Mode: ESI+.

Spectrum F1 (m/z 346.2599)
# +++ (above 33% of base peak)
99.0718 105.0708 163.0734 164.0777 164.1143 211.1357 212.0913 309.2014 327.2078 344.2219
Tentative composition C18H36NO5+. A better scan would help confirm this. Much of the strong signal is not assigned to this ion. Retention 218 s.

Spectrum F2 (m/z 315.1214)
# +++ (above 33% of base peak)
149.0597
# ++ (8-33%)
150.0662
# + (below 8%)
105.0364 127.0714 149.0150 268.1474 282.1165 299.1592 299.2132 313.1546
[M+H]+ of C18H18O5, probably Diethylene glycol dibenzoate, O=C(OCCOCCOC(=O)c1ccccc1)c1ccccc1. A better scan would help confirm this. Confidence 0.85. Retention 217 s.
Fragment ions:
- 149.0597 = C9H9O2+ (loss of C9H10O3)
Structure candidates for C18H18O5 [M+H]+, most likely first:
- Diethylene glycol dibenzoate, O=C(OCCOCCOC(=O)c1ccccc1)c1ccccc1, p=0.85
- none of these, p=0.15

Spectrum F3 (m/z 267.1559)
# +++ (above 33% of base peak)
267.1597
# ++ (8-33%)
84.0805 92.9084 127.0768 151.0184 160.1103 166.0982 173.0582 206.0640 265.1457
Small ions: 84.0805 C5H10N+. Commonly read as 84.0805 (lysine or pipecolate immonium), though other structures fit. Retention 217 s.

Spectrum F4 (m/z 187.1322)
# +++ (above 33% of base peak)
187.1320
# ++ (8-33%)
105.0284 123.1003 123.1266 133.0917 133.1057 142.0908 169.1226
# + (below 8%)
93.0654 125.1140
C10H19O3+; most likely C10H18O3 as [M+H]+. No structure assigned. Retention 214 s.

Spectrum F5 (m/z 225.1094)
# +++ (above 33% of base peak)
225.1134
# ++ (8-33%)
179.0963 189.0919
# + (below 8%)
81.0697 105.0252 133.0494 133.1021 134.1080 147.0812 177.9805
Composition C12H17O4+; not identified further. A better scan would help confirm this. Retention 212 s.

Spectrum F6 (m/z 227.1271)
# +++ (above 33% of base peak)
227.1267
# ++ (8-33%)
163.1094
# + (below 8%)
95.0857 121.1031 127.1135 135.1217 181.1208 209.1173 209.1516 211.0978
Composition C12H19O4+; not identified further. Retention 222 s.

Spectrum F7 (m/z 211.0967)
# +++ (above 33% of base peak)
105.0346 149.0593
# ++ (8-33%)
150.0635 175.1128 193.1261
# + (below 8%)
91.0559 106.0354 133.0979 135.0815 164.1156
C11H15O4+; most likely C11H14O4 as [M+H]+. No structure assigned. A better scan would help confirm this. Confidence 0.82. Retention 222 s.
Fragment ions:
- 149.0593 = C9H9O2+ (loss of C2H6O2)
- 135.0815 = C9H11O+ (loss of C2H4O3)
- 105.0346 = C7H5O+ (loss of C4H10O3)
- 91.0559 = C7H7+ (loss of C4H8O4)
Structure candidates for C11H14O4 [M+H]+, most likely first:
- 2-(2-Hydroxyethoxy)ethyl benzoate, O=C(OCCOCCO)c1ccccc1, p=0.22
- 2-(methoxymethoxy)ethyl benzoate, COCOCCOC(=O)c1ccccc1, p=0.04
- none of these, p=0.74

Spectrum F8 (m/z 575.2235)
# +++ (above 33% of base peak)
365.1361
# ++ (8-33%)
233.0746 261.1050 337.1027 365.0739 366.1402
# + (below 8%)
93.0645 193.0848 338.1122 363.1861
C31H36NaO9+; most likely C31H36O9 as [M+Na]+. No structure assigned. A better scan would help confirm this. Confidence 0.72. Retention 217 s.
Fragment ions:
- 337.1027 = C18H18NaO5+

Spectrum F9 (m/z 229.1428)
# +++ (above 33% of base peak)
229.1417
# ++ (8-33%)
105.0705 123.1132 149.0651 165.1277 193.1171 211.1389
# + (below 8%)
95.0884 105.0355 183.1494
Tentative composition C12H21O4+. Retention 231 s.

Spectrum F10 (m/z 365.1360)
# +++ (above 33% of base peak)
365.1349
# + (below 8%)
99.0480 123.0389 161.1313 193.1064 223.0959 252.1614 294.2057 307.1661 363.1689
Tentative composition C20H22NaO5+. This ion alone may not settle the call. Retention 218 s.

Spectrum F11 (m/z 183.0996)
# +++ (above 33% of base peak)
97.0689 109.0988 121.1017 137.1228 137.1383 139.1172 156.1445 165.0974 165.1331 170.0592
Precursor loses C2H2O3 to 109.0988. Retention 202 s.

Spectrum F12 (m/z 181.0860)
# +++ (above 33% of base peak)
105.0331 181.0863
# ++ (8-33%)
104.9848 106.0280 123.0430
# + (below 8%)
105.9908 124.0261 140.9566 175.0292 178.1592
C10H13O3+; most likely C10H12O3 as [M+H]+. No structure assigned. Confidence 0.88. Retention 207 s.
Fragment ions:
- 181.0863 = C10H13O3+ (precursor)
- 123.0430 = C7H7O2+ (loss of C3H6O)
- 105.0331 = C7H5O+ (loss of C3H8O2)
Structure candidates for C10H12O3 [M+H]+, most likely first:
- 2-hydroxypropyl benzoate, CC(O)COC(=O)c1ccccc1, p=0.30
- 3-hydroxypropyl benzoate, O=C(OCCCO)c1ccccc1, p=0.08
- methyl (3S)-3-ethenoxycyclohexa-1,5-diene-1-carboxylate, C=COC1C=C(C(=O)OC)C=CC1, p=0.07
- none of these, p=0.55

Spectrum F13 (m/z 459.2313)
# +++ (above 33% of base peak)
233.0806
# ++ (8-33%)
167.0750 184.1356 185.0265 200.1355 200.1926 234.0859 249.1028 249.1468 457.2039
Tentative composition C26H35O7+. A better scan would help confirm this. Much of the strong signal is not assigned to this ion. Retention 206 s.

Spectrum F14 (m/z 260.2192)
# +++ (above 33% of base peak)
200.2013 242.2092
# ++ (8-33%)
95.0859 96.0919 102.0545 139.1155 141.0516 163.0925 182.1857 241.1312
Tentative composition C14H30NO3+. Retention 204 s.

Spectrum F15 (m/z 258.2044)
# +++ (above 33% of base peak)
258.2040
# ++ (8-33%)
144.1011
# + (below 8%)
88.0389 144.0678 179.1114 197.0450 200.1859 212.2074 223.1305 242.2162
C14H28NO3+; most likely C14H27NO3 as [M+H]+. No structure assigned. A better scan would help confirm this. Confidence 0.75. Retention 211 s.
Fragment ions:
- 258.2040 = C14H28NO3+ (precursor)
- 144.1011 = C7H14NO2+ (loss of C7H14O)
- 88.0389 = C3H6NO2+ (loss of C11H22O)

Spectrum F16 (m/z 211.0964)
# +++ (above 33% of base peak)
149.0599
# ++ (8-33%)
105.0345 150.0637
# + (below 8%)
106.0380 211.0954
[M+H]+ of C11H14O4, probably 2-(2-Hydroxyethoxy)ethyl benzoate, O=C(OCCOCCO)c1ccccc1. Class: Benzene and substituted derivatives. Confidence 0.76. Retention 199 s.
Fragment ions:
- 211.0954 = C11H15O4+ (precursor)
- 149.0599 = C9H9O2+ (loss of C2H6O2)
- 105.0345 = C7H5O+ benzoyl
Structure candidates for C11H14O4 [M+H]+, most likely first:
- 2-(2-Hydroxyethoxy)ethyl benzoate, O=C(OCCOCCO)c1ccccc1, p=0.76
- none of these, p=0.24

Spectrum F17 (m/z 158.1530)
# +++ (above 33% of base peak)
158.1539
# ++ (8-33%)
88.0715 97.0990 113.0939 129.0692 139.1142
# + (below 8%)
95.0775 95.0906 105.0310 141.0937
Tentative composition C9H20NO+. Retention 230 s.

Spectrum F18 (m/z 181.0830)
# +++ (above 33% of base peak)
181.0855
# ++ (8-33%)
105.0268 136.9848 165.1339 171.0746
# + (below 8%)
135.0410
Tentative composition C8H14NaO3+. A better scan would help confirm this. Retention 229 s.

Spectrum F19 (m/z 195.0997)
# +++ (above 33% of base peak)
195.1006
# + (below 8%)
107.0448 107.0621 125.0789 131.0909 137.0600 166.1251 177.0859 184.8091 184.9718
Tentative composition C11H15O3+. A better scan would help confirm this. Retention 200 s.

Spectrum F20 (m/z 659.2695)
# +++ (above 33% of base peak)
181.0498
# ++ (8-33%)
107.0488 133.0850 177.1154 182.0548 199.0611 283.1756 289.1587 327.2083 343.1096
C34H43O13+; most likely C34H42O13 as [M+H]+. No structure assigned. A better scan would help confirm this. Confidence 0.82. Retention 221 s.
Fragment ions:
- 343.1096 = C26H15O+
- 327.2083 = C25H27+
- 289.1587 = C21H21O+
- 283.1756 = C12H27O7+
- 199.0611 = C9H11O5+
- 181.0498 = C9H9O4+
- 133.0850 = C6H13O3+
- 107.0488 = C7H7O+
Structure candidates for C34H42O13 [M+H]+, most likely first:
- COc1cc(C(=O)OCC2OC(OC(CCc3ccc(O)cc3)CC(O)CCc3ccc(O)cc3)C(O)C(O)C2O)cc(OC)c1O (in silico), p=0.14
- none of these, p=0.86

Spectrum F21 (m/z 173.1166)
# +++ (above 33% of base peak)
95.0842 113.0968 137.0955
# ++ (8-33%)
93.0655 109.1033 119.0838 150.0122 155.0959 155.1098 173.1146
Composition C9H17O3+; not identified further. A better scan would help confirm this. Confidence 0.98. Retention 215 s.
Fragment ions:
- 137.0955 = C9H13O+ (loss of 2 H2O)
- 119.0838 = C9H11+ (loss of 3 H2O)
- 113.0968 = C7H13O+ (loss of C2H4O2)
- 95.0842 = C7H11+ (loss of C2H6O3)

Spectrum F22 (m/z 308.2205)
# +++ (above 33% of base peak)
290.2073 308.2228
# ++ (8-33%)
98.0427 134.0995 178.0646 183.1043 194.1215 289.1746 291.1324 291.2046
Tentative composition C18H30NO3+. A better scan would help confirm this. Retention 226 s.

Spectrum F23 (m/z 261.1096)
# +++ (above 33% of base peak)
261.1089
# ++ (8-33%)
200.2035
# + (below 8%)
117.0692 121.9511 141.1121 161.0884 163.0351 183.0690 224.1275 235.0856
Tentative composition C13H18NaO4+. This ion alone may not settle the call. Retention 205 s.

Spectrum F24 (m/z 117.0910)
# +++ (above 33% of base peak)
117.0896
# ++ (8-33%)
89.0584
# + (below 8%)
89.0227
C6H13O2+; most likely C6H12O2 as [M+H]+. No structure assigned. Confidence 0.88. Retention 209 s.
Fragment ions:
- 117.0896 = C6H13O2+ (precursor)
- 89.0584 = C4H9O2+ (loss of C2H4)
Structure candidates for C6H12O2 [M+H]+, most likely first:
- Ethyl isobutyrate, CCOC(=O)C(C)C, p=0.16
- Butyl acetate, CCCCOC(C)=O, p=0.14
- ethyl butanoate, CCCC(=O)OCC, p=0.12
- 2-Methylvaleric Acid, CCCC(C)C(=O)O, p=0.10
- Methyl (R)-2-methylbutanoate, CCC(C)C(=O)OC, p=0.04
- none of these, p=0.44

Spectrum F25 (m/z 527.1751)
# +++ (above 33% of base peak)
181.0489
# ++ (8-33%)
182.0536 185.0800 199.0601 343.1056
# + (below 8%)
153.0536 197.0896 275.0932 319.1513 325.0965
[M+H]+ of C24H30O13; a weak lead is COc1cc(C(=O)OCC2OC(Oc3cc(OC)c(OC)c(OC)c3)C(O)C(O)C2O)cc(OC)c1O or something close to it. Class: Tannins. Confidence 0.52. Retention 199 s.
Fragment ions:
- 343.1056 = C15H19O9+ (loss of C9H12O4)
- 199.0601 = C9H11O5+
- 185.0800 = C9H13O4+
- 181.0489 = C9H9O4+
Structure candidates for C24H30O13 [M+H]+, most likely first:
- COc1cc(C(=O)OCC2OC(Oc3cc(OC)c(OC)c(OC)c3)C(O)C(O)C2O)cc(OC)c1O, p=0.12
- COc1cc(OC)c(OC2OC(COC(=O)c3cc(OC)c(O)c(OC)c3)C(O)C(O)C2O)c(OC)c1 (in silico), p=0.04
- none of these, p=0.84

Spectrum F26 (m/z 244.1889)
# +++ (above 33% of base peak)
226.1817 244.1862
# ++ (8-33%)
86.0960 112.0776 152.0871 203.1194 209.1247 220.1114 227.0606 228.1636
Ranked ion formulas (unconfirmed): C13H26NO3+, score 0.58. If right, neutral C13H25NO3, [M+H]+. If C13H26NO3+: peaks explained: 226.1817 C13H24NO2+, 86.0960 C5H12N+. Retention 225 s.

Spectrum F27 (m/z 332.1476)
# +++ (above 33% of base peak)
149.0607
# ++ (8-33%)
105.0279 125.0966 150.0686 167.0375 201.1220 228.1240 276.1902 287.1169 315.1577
Composition C18H22NO5+; not identified further. A better scan would help confirm this. Confidence 0.96. Retention 216 s.
Fragment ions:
- 228.1240 = C11H18NO4+ (loss of C7H4O)
- 149.0607 = C9H9O2+ (loss of C9H13NO3)
- 125.0966 = C8H13O+
Structure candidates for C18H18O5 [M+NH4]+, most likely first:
- Diethylene glycol dibenzoate, O=C(OCCOCCOC(=O)c1ccccc1)c1ccccc1, p=0.30
- none of these, p=0.70

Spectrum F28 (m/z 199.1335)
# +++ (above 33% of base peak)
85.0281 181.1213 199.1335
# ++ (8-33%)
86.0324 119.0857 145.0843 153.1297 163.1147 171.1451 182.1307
Composition C11H19O3+; not identified further. A better scan would help confirm this. Confidence 0.91. Retention 224 s.
Fragment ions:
- 199.1335 = C11H19O3+ (precursor)
- 181.1213 = C11H17O2+ (loss of H2O)
- 145.0843 = C7H13O3+ (loss of C4H6)
- 119.0857 = C9H11+ (loss of C2H8O3)
- 85.0281 = C4H5O2+ (loss of C7H14O)

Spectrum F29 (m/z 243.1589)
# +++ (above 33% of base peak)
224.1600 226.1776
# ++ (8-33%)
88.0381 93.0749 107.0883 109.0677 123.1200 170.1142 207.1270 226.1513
Tentative composition C13H23O4+. A better scan would help confirm this. Much of the strong signal is not assigned to this ion. Retention 224 s.

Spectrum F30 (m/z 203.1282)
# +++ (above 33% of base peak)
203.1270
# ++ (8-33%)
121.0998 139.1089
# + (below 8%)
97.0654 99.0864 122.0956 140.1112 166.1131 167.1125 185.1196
Composition C10H19O4+; not identified further. A better scan would help confirm this. Retention 212 s.

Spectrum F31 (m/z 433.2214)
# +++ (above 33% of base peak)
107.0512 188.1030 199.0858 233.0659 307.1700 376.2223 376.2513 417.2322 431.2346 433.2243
Composition C24H33O7+; not identified further. A better scan would help confirm this. Much of the strong signal is not assigned to this ion. Retention 218 s.

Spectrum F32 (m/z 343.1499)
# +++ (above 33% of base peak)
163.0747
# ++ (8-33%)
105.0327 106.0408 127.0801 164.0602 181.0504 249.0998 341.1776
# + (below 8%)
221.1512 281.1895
[M+H]+ of C20H22O5; a weak lead is Di(propylene glycol) dibenzoate, CC(COCC(C)OC(=O)c1ccccc1)OC(=O)c1ccccc1 or something close to it. Confidence 0.58. Retention 204 s.
Fragment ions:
- 181.0504 = C9H9O4+ (loss of C11H14O)
- 163.0747 = C10H11O2+ (loss of C10H12O3)
- 105.0327 = C7H5O+
Structure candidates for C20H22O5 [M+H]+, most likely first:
- Di(propylene glycol) dibenzoate, CC(COCC(C)OC(=O)c1ccccc1)OC(=O)c1ccccc1, p=0.43
- none of these, p=0.57

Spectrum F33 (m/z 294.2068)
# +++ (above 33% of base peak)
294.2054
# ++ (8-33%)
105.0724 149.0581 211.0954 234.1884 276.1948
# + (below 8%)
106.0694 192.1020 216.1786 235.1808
Tentative composition C17H28NO3+. Retention 213 s.

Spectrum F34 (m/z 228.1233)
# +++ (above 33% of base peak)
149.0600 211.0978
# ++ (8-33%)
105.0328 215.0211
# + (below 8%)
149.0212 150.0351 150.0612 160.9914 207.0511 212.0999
[M+NH4]+ of C11H14O4, probably 2-(2-Hydroxyethoxy)ethyl benzoate, O=C(OCCOCCO)c1ccccc1. Class: Benzene and substituted derivatives. A better scan would help confirm this. Confidence 0.71. Retention 197 s.
Fragment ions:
- 211.0978 = C11H15O4+ (loss of NH3)
- 149.0600 = C9H9O2+ (loss of C2H9NO2)
- 105.0328 = C7H5O+ benzoyl
Structure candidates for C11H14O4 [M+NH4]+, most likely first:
- 2-(2-Hydroxyethoxy)ethyl benzoate, O=C(OCCOCCO)c1ccccc1, p=0.71
- none of these, p=0.29

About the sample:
Species: Homo sapiens
Acquired on: maXis
Study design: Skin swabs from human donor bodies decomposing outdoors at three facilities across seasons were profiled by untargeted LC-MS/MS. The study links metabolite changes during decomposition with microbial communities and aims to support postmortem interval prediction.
This injection: extract: 80% methanol; clinical group: deceased; treatment: decomposition of donor body outdoors; material: skin swab; method: reverse phase C18, positive ESI, maXis II
Project: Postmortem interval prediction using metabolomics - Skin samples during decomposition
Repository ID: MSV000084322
